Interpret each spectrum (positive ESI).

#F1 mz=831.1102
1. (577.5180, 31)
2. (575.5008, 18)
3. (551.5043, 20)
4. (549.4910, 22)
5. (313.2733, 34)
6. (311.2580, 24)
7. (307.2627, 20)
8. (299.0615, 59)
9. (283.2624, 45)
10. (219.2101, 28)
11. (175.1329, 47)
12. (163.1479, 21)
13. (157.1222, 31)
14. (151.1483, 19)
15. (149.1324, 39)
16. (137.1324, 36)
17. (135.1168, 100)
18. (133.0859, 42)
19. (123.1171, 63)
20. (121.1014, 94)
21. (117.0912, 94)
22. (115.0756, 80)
By mass alone: 151.1483 C11H19+, 137.1324 C10H17+, 135.1168 C10H15+, 123.1171 C9H15+, 121.1014 C9H13+, 115.0756 C6H11O2+. No formula scored well. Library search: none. RT 36.3 min.

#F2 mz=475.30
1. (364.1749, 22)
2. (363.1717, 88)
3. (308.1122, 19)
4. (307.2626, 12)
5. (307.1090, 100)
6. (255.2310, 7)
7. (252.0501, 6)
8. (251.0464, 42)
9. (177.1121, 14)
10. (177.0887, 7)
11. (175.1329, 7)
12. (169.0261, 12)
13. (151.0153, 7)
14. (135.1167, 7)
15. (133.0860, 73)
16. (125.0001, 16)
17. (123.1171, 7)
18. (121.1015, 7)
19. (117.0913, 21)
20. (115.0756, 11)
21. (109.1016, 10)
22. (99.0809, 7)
By mass alone: 135.1167 C10H15+, 123.1171 C9H15+, 121.1015 C9H13+, 117.0913 C6H13O2+, 115.0756 C6H11O2+, 109.1016 C8H13+, 99.0809 C6H11O+. No formula scored well. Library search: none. RT 36.3 min.

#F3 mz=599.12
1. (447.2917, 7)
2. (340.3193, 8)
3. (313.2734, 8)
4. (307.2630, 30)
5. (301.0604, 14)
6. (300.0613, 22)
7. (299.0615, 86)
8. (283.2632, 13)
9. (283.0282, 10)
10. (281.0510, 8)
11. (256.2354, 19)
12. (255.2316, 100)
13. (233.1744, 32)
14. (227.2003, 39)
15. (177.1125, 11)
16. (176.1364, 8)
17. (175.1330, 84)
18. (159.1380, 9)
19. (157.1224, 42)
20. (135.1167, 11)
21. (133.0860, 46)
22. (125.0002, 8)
No formula scored well. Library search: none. RT 36.3 min.

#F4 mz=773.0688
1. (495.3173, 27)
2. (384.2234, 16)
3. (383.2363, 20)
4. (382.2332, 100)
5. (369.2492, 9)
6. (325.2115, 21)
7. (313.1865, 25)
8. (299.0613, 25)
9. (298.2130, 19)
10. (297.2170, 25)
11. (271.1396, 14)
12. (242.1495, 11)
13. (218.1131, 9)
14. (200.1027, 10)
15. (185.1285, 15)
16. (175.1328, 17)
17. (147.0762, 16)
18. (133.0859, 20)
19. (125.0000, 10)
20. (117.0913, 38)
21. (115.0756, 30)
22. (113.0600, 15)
By mass alone: 117.0913 C6H13O2+, 115.0756 C6H11O2+, 113.0600 C6H9O2+. No formula scored well. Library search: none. RT 36.3 min.

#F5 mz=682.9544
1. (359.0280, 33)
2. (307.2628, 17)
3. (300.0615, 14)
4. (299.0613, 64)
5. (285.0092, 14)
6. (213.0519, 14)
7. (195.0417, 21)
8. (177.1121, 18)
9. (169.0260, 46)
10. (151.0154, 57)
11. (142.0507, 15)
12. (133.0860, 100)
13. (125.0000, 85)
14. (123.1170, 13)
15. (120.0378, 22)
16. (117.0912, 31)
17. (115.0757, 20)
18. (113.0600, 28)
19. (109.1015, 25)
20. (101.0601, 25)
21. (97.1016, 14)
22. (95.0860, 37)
By mass alone: 142.0507 C6H8NO3+, 123.1170 C9H15+, 117.0912 C6H13O2+, 115.0757 C6H11O2+, 113.0600 C6H9O2+, 109.1015 C8H13+, 101.0601 C5H9O2+, 97.1016 C7H13+, 95.0860 C7H11+. No formula scored well. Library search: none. RT 36.3 min.

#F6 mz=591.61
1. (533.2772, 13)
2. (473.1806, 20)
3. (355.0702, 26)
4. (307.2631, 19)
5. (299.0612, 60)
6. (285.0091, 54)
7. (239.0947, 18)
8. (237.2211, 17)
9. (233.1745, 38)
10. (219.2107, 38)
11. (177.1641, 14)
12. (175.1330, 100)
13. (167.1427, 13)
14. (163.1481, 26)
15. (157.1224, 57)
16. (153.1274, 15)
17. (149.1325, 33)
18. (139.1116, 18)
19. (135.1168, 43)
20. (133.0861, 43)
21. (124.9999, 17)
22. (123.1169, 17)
By mass alone: 149.1325 C11H17+, 135.1168 C10H15+, 123.1169 C9H15+. No formula scored well. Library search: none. RT 36.3 min.

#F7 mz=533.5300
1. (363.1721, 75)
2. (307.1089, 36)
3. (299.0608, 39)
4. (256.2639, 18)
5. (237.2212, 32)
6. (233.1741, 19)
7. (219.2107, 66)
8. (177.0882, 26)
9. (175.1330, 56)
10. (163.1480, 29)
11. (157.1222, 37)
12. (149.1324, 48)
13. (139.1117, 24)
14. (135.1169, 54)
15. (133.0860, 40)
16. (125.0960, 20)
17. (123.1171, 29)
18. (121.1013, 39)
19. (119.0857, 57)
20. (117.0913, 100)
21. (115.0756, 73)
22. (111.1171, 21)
By mass alone: 135.1169 C10H15+, 123.1171 C9H15+, 121.1013 C9H13+, 119.0857 C9H11+, 117.0913 C6H13O2+, 115.0756 C6H11O2+, 111.1171 C8H15+. No formula scored well. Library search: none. RT 36.3 min.

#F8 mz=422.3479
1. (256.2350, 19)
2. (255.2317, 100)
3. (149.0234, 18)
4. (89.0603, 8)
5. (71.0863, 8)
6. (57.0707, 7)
By mass alone: 89.0603 C4H9O2+, 71.0863 C5H11+, 57.0707 C4H9+. No formula scored well. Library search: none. RT 36.3 min.

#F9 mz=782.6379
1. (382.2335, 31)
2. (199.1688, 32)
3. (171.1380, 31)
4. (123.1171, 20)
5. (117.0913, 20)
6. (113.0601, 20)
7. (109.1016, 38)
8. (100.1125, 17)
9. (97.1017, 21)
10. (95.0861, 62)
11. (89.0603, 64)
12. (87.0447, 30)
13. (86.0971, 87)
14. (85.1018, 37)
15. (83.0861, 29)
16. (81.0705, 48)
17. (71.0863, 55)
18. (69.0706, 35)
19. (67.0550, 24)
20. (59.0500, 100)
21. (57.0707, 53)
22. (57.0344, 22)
By mass alone: 123.1171 C9H15+, 117.0913 C6H13O2+, 113.0601 C6H9O2+, 109.1016 C8H13+, 100.1125 C6H14N+, 97.1017 C7H13+, 95.0861 C7H11+, 89.0603 C4H9O2+, 87.0447 C4H7O2+, 86.0971 C5H12N+, 85.1018 C6H13+, 83.0861 C6H11+, 81.0705 C6H9+, 71.0863 C5H11+, 69.0706 C5H9+, 67.0550 C5H7+, 59.0500 C3H7O+, 57.0707 C4H9+, 57.0344 C3H5O+. Often a marker: 89.0603 (polyethylene glycol unit), 86.0971 (leucine or isoleucine immonium); isomers are possible. No formula scored well. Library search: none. RT 36.3 min.

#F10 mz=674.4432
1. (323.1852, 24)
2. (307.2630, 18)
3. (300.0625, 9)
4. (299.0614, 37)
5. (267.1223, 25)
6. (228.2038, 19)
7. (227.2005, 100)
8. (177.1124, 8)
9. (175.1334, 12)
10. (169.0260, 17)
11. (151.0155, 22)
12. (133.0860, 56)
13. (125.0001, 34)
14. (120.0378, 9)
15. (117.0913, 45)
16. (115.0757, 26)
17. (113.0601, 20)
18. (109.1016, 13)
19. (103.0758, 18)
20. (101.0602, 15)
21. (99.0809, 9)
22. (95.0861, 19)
By mass alone: 117.0913 C6H13O2+, 115.0757 C6H11O2+, 113.0601 C6H9O2+, 109.1016 C8H13+, 103.0758 C5H11O2+, 101.0602 C5H9O2+, 99.0809 C6H11O+, 95.0861 C7H11+. No formula scored well. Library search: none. RT 36.3 min.

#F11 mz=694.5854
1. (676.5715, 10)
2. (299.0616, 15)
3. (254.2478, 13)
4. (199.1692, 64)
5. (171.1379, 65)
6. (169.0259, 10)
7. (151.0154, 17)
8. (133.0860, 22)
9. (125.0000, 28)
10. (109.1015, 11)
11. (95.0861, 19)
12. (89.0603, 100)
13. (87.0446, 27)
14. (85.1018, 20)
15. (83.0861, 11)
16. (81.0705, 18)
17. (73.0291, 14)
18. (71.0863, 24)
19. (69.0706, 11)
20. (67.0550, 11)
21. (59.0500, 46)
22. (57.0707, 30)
By mass alone: 109.1015 C8H13+, 95.0861 C7H11+, 89.0603 C4H9O2+, 87.0446 C4H7O2+, 85.1018 C6H13+, 83.0861 C6H11+, 81.0705 C6H9+, 73.0291 C3H5O2+, 71.0863 C5H11+, 69.0706 C5H9+, 67.0550 C5H7+, 59.0500 C3H7O+, 57.0707 C4H9+. Often a marker: 89.0603 (polyethylene glycol unit); isomers are possible. No formula scored well. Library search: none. RT 36.3 min.

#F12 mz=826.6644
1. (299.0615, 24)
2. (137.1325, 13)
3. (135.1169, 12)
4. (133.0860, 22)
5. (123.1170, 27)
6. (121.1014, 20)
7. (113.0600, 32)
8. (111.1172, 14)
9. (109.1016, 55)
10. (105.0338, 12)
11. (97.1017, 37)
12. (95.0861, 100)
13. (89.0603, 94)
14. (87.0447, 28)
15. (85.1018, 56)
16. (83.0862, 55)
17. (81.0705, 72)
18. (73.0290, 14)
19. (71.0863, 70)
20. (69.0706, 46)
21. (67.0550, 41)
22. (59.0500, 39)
By mass alone: 137.1325 C10H17+, 135.1169 C10H15+, 123.1170 C9H15+, 121.1014 C9H13+, 113.0600 C6H9O2+, 111.1172 C8H15+, 109.1016 C8H13+, 97.1017 C7H13+, 95.0861 C7H11+, 89.0603 C4H9O2+, 87.0447 C4H7O2+, 85.1018 C6H13+, 83.0862 C6H11+, 81.0705 C6H9+, 73.0290 C3H5O2+, 71.0863 C5H11+, 69.0706 C5H9+, 67.0550 C5H7+, 59.0500 C3H7O+. Often a marker: 89.0603 (polyethylene glycol unit); isomers are possible. No formula scored well. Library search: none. RT 36.3 min.

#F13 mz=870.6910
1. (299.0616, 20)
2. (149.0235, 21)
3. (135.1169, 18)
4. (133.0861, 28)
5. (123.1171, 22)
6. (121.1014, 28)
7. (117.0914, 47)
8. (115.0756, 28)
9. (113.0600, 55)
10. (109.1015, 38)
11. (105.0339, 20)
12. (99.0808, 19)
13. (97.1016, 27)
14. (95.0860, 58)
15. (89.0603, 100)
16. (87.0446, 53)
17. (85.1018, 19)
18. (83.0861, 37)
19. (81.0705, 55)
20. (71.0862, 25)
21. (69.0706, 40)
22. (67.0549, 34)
By mass alone: 135.1169 C10H15+, 123.1171 C9H15+, 121.1014 C9H13+, 117.0914 C6H13O2+, 115.0756 C6H11O2+, 113.0600 C6H9O2+, 109.1015 C8H13+, 99.0808 C6H11O+, 97.1016 C7H13+, 95.0860 C7H11+, 89.0603 C4H9O2+, 87.0446 C4H7O2+, 85.1018 C6H13+, 83.0861 C6H11+, 81.0705 C6H9+, 71.0862 C5H11+, 69.0706 C5H9+, 67.0549 C5H7+. Often a marker: 89.0603 (polyethylene glycol unit); isomers are possible. No formula scored well. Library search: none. RT 36.3 min.

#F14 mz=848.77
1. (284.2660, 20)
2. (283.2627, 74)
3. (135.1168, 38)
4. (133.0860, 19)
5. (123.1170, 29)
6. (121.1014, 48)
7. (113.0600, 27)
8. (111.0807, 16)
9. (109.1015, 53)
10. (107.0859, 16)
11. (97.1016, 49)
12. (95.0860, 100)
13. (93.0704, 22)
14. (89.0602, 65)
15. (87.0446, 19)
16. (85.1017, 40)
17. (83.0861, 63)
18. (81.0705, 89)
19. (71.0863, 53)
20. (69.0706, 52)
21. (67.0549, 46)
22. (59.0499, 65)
By mass alone: 135.1168 C10H15+, 123.1170 C9H15+, 121.1014 C9H13+, 113.0600 C6H9O2+, 111.0807 C7H11O+, 109.1015 C8H13+, 107.0859 C8H11+, 97.1016 C7H13+, 95.0860 C7H11+, 93.0704 C7H9+, 89.0602 C4H9O2+, 87.0446 C4H7O2+, 85.1017 C6H13+, 83.0861 C6H11+, 81.0705 C6H9+, 71.0863 C5H11+, 69.0706 C5H9+, 67.0549 C5H7+, 59.0499 C3H7O+. Often a marker: 89.0602 (polyethylene glycol unit); isomers are possible. No formula scored well. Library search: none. RT 36.4 min.

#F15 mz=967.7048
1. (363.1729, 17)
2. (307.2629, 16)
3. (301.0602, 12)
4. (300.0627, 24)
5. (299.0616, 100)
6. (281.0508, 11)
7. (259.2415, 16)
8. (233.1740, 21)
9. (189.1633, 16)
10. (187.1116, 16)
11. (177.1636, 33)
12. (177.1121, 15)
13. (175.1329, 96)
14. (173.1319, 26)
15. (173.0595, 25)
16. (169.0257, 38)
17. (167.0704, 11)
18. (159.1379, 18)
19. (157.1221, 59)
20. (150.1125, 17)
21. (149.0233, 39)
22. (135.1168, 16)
By mass alone: 150.1125 C6H16NO3+, 135.1168 C10H15+. No formula scored well. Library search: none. RT 36.4 min.

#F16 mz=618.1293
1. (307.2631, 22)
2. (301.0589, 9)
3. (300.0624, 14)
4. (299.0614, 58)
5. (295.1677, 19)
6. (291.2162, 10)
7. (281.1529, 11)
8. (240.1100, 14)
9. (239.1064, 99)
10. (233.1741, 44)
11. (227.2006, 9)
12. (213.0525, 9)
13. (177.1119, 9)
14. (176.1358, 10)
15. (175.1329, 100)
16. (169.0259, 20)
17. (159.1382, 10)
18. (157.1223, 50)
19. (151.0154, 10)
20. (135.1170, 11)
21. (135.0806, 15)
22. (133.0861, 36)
By mass alone: 135.1170 C10H15+. No formula scored well. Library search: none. RT 36.4 min.

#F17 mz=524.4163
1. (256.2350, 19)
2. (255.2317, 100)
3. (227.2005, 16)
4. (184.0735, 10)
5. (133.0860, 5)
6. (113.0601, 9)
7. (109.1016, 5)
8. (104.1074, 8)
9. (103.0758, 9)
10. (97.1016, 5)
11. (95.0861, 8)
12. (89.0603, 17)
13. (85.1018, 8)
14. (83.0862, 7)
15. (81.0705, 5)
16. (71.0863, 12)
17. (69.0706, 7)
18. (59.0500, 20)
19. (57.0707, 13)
By mass alone: 113.0601 C6H9O2+, 104.1074 C5H14NO+, 103.0758 C5H11O2+, 95.0861 C7H11+, 89.0603 C4H9O2+, 85.1018 C6H13+, 83.0862 C6H11+, 81.0705 C6H9+, 71.0863 C5H11+, 69.0706 C5H9+, 59.0500 C3H7O+, 57.0707 C4H9+. Often a marker: 89.0603 (polyethylene glycol unit); isomers are possible. No formula scored well. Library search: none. RT 36.4 min.

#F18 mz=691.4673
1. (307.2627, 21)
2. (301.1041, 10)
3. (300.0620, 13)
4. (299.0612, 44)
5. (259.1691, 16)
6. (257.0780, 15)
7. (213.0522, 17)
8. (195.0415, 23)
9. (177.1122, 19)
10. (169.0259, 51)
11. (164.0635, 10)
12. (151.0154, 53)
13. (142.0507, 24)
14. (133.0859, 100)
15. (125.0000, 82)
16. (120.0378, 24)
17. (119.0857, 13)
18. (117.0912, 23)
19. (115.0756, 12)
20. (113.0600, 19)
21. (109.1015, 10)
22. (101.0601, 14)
By mass alone: 142.0507 C6H8NO3+, 119.0857 C9H11+, 117.0912 C6H13O2+, 115.0756 C6H11O2+, 113.0600 C6H9O2+, 109.1015 C8H13+, 101.0601 C5H9O2+. No formula scored well. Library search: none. RT 36.4 min.

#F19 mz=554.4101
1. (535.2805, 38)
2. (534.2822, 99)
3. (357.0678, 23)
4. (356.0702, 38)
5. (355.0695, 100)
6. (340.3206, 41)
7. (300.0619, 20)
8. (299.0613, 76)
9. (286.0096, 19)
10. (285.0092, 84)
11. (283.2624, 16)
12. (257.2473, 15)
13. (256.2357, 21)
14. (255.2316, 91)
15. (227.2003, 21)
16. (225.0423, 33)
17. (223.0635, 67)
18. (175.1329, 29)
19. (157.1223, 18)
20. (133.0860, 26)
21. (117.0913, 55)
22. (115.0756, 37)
By mass alone: 117.0913 C6H13O2+, 115.0756 C6H11O2+. No formula scored well. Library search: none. RT 36.4 min.

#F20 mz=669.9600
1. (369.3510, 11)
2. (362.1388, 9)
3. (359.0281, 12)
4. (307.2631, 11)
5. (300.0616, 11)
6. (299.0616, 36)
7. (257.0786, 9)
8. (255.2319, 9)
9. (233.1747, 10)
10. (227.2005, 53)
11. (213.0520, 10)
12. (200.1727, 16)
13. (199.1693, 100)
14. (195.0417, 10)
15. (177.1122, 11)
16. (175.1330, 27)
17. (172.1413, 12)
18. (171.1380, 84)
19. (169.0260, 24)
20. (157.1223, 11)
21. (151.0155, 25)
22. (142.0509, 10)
By mass alone: 142.0509 C6H8NO3+. No formula scored well. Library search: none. RT 36.4 min.

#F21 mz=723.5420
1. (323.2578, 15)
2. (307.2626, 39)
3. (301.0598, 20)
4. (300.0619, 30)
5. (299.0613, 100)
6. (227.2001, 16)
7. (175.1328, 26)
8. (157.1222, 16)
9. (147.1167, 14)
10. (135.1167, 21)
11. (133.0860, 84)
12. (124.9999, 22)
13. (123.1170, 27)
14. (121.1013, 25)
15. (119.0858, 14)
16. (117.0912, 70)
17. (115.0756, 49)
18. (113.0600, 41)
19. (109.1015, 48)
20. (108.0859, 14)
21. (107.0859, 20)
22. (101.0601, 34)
By mass alone: 135.1167 C10H15+, 123.1170 C9H15+, 121.1013 C9H13+, 119.0858 C9H11+, 117.0912 C6H13O2+, 115.0756 C6H11O2+, 113.0600 C6H9O2+, 109.1015 C8H13+, 107.0859 C8H11+, 101.0601 C5H9O2+. No formula scored well. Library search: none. RT 36.4 min.

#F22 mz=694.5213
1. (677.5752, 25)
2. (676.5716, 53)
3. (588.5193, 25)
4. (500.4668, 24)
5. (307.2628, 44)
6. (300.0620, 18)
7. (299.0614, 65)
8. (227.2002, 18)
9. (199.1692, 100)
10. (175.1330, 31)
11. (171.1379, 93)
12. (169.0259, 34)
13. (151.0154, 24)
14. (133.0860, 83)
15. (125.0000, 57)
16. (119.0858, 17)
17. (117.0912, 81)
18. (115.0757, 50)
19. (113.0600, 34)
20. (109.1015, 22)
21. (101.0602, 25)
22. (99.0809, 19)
By mass alone: 119.0858 C9H11+, 117.0912 C6H13O2+, 115.0757 C6H11O2+, 113.0600 C6H9O2+, 109.1015 C8H13+, 101.0602 C5H9O2+, 99.0809 C6H11O+. No formula scored well. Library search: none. RT 36.4 min.

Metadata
Species: Theonella swinhoei
Acquired on: Q Exactive
Preparation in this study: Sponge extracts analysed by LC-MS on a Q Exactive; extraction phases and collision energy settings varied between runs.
Dataset: Theonella swinhoei (white chemotype)
